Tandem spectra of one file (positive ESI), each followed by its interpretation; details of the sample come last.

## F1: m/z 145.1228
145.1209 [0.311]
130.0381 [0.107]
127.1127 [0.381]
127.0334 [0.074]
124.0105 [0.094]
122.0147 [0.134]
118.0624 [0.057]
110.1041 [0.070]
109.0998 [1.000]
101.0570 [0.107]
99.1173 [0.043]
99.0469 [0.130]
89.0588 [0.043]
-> Ion formula probably C8H17O2+. A better scan would help confirm this. Observed at 3.9 min.

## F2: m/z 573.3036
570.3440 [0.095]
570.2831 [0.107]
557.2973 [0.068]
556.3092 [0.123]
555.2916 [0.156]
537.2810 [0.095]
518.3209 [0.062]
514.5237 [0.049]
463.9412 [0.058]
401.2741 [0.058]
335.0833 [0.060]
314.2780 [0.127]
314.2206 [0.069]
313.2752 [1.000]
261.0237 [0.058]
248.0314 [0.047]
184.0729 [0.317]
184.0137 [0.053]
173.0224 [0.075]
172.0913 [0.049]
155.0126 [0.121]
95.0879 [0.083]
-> No confident match or formula. Observed at 8.2 min.

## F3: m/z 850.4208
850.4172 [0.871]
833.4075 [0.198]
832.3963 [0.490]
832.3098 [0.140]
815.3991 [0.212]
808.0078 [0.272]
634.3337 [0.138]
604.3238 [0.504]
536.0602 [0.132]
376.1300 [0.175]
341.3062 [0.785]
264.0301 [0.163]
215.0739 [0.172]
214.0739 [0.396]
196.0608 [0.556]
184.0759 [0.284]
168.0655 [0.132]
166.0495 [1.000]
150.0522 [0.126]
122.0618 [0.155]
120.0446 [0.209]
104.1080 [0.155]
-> Fragments with one fitting formula: 104.1080 C5H14NO+. Commonly read as 104.1080 (choline), though other structures fit. Observed at 8.6 min.

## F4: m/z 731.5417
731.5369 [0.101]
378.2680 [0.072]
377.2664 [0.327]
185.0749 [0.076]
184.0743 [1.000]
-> Tentatively the lipid PC 32:2 (C40H76NO8P, [M+H]+). What was isolated is the M+1 isotope of that ion. (p = 0.66). Observed at 9.8 min.

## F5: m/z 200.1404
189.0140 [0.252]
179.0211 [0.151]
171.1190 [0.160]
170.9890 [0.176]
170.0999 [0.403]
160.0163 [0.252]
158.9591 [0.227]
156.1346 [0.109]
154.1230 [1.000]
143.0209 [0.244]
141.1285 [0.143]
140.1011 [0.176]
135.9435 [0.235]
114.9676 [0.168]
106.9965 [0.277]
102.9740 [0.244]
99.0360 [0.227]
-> Fragments with one fitting formula: 154.1230 C9H16NO+, 141.1285 C9H17O+. Observed at 4.5 min.

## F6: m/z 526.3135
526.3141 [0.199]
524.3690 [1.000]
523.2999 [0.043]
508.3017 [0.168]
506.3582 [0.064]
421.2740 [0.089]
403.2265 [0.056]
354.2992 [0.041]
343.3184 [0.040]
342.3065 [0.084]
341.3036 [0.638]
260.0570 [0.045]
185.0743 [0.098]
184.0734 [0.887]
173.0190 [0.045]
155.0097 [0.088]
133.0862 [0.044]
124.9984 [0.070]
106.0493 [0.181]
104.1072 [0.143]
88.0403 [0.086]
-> Composition C24H49NO9P+; not identified further. A better scan would help confirm this. Observed at 9.0 min.

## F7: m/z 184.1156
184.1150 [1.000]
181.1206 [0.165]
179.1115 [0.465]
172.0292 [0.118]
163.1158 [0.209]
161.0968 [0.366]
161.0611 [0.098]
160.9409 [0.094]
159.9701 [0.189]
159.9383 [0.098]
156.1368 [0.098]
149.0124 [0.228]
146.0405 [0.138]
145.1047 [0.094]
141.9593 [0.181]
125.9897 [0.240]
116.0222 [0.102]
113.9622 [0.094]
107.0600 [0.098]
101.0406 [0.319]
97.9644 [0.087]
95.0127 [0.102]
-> Not annotated. Observed at 4.7 min.

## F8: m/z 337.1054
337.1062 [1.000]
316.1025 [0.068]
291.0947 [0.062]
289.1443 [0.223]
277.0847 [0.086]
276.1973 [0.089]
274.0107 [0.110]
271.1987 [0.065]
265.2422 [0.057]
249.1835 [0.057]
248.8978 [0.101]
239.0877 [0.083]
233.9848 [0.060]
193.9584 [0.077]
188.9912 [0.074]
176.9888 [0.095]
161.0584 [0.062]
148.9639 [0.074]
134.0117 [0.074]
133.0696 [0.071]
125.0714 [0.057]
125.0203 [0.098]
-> Losses from the precursor: C2H4O2 to 277.0847. Fragments with one fitting formula: 125.0714 C6H9N2O+. Observed at 8.5 min.

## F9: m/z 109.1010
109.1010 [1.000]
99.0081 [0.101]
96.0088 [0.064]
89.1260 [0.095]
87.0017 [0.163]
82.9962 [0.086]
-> Ion formula probably C8H13+. Possibly formed in the source. Observed at 3.9 min.

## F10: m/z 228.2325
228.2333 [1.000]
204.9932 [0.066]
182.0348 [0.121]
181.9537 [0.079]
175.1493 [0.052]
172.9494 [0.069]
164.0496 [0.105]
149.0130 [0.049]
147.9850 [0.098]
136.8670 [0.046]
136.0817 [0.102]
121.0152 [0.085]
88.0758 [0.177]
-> Ion formula probably C14H30NO+. Observed at 8.9 min.

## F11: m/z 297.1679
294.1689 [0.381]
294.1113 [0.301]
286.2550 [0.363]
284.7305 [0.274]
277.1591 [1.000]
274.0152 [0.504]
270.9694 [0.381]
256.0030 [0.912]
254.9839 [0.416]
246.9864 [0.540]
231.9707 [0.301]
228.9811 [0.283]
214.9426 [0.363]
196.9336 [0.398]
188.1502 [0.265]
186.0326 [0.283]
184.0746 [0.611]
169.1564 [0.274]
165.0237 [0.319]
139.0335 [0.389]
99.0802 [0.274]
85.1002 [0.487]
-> Unknown. Observed at 8.3 min.

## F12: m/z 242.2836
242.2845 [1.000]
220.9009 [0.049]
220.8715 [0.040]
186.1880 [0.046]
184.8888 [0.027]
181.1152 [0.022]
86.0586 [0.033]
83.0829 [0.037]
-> Ion formula probably C16H36N+. A better scan would help confirm this. Observed at 10.5 min.

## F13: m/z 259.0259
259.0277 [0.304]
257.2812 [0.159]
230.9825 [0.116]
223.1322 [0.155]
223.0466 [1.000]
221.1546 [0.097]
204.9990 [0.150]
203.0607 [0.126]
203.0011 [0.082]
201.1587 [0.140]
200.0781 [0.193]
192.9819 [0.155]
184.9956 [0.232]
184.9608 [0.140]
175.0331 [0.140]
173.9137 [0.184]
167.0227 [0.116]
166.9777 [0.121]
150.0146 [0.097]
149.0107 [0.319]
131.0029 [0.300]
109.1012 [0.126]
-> Reads as iron adduct ion (FeC9H15O5+). A better scan would help confirm this. (p = 0.78). Observed at 6.6 min.

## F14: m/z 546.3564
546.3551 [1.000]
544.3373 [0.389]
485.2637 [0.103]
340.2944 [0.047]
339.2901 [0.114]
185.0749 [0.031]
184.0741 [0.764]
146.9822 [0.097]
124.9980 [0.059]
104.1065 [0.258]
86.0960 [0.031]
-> Likely formula C28H52NO7P ([M+H]+, ion C28H53NO7P+). Class: Glycerophospholipids. A better scan would help confirm this. (p = 0.76). Observed at 8.4 min.
Peak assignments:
  86.0960 C5H12N+
  104.1065 C5H14NO+
  184.0741 C5H15NO4P+
  339.2901 C21H39O3+
  546.3551 precursor

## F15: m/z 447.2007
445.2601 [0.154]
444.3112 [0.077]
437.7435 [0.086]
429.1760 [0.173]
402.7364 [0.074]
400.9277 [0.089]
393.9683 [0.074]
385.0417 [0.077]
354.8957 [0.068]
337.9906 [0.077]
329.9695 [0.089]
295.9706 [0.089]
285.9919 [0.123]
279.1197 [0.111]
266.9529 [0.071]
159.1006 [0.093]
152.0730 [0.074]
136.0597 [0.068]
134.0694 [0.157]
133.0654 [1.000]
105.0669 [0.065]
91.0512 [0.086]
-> Ion formula probably C24H31O8+. A better scan would help confirm this. (p = 0.78). Observed at 6.7 min.
Peak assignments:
  133.0654 C9H9O+

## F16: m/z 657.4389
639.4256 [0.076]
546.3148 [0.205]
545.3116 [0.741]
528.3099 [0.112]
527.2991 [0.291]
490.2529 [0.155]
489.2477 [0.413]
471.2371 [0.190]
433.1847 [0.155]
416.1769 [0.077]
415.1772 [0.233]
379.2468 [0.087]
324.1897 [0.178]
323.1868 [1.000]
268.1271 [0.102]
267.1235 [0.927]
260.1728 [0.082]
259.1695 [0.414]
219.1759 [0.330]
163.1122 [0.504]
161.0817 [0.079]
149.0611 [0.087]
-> Tentatively CC(C)(C)c1cc(CCC(=O)OCC(CO)(CO)COC(=O)CCc2cc(C(C)(C)C)c(O)c(C(C)(C)C)c2)cc(C(C)(C)C)c1O or a related isomer (C39H60O8, [M+H]+). Class: Benzene and substituted derivatives. (p = 0.52). Observed at 10.4 min.
Possible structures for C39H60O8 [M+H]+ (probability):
  CC(C)(C)c1cc(CCC(=O)OCC(CO)(CO)COC(=O)CCc2cc(C(C)(C)C)c(O)c(C(C)(C)C)c2)cc(C(C)(C)C)c1O 0.36
  CC(C)(C)c1cc(CCC(=O)OCC(C)(COC(=O)CCc2cc(C(C)(C)C)c(O)c(C(C)(C)C)c2)C(O)O)cc(C(C)(C)C)c1O 0.04
  not listed 0.60
Peak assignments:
  161.0817 C7H13O4+
  163.1122 C11H15O+
  219.1759 C15H23O+
  259.1695 C17H23O2+
  267.1235 C14H19O5+
  323.1868 C18H27O5+
  415.1772 C23H27O7+
  433.1847 C23H29O8+
  471.2371 C27H35O7+
  489.2477 C27H37O8+
  527.2991 C31H43O7+
  528.3099 C31H44O7+•
  545.3116 C31H45O8+
  639.4256 C39H59O7+ loss of H2O

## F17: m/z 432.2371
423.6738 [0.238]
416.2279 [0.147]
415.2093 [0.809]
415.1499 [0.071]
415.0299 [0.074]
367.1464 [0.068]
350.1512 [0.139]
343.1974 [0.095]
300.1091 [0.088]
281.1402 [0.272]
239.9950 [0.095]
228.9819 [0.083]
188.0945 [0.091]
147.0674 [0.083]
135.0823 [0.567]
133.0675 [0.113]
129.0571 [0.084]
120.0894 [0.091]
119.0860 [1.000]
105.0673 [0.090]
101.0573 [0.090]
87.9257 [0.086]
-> Ion formula probably C23H31N5NaO2+. Observed at 7.6 min.

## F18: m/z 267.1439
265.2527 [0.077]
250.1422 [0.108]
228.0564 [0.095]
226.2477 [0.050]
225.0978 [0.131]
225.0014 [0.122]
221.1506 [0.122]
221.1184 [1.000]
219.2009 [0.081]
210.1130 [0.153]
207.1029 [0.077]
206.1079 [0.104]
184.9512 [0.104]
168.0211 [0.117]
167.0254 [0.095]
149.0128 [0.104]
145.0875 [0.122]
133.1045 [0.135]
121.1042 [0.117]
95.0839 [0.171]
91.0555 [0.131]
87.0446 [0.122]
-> Losses from the precursor: C3H6 to 225.0978. Fragments with one fitting formula: 87.0446 C4H7O2+. Observed at 9.6 min.

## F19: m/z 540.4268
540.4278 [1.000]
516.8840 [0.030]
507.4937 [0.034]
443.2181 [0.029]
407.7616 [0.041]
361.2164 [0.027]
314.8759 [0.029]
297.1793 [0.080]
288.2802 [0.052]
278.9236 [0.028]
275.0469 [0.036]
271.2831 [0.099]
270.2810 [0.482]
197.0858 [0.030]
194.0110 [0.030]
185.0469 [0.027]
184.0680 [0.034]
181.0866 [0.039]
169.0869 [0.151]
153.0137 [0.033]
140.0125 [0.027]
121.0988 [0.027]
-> Ion formula probably C31H58NO6+. (p = 0.57). Observed at 9.8 min.
Peak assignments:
  169.0869 C9H13O3+
  181.0866 C10H13O3+
  270.2810 C17H36NO+
  540.4278 precursor

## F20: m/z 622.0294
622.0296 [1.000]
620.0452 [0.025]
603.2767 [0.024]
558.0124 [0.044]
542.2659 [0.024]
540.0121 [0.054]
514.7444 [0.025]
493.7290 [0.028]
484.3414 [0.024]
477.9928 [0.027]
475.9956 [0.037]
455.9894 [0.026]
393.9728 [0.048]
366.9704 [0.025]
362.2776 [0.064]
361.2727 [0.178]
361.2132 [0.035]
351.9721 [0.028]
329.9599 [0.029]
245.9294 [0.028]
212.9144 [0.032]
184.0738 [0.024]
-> Losses from the precursor: CH2O2 + H2O to 558.0124. Observed at 7.7 min.

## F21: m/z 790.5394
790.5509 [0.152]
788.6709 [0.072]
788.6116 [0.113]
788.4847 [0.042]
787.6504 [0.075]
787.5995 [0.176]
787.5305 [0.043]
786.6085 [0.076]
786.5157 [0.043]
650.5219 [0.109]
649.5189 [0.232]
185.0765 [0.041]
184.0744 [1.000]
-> Composition C45H77NO8P+; not identified further. Class: Glycerophospholipids. A better scan would help confirm this. (p = 0.95). Observed at 9.3 min.
Peak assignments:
  184.0744 C5H15NO4P+

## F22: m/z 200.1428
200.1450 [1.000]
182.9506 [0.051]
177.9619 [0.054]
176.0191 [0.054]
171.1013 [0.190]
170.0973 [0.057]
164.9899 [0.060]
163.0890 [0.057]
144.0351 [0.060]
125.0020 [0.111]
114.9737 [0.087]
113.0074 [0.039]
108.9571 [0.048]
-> Ion formula probably C14H18N+. A better scan would help confirm this. Observed at 4.5 min.

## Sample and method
Organism or sample type: Mus musculus
MS platform: Bruker impact HD (Q-TOF)
Sample metadata: material: fetal liver; time: embryonic day 17.5
Data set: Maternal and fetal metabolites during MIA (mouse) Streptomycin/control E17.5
